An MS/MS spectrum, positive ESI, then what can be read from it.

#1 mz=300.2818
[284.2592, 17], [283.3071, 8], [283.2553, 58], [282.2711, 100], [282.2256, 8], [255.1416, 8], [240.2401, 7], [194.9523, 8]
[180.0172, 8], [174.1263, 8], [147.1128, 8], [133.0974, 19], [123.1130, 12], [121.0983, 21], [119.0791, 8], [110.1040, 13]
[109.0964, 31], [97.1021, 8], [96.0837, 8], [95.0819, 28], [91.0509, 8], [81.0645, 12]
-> Neutral losses: NH3 to 283.2553, H2O to 282.2711. No confident formula. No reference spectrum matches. It comes off at 449 s.

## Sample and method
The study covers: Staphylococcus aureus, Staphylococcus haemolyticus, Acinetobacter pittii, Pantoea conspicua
Instrument: maXis
Method: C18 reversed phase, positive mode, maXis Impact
Material: bacterial isolate extract
Extract: 50% methanol
Data set: Metabolome vs Metagenome Project
Keywords: Bacteria, ISS
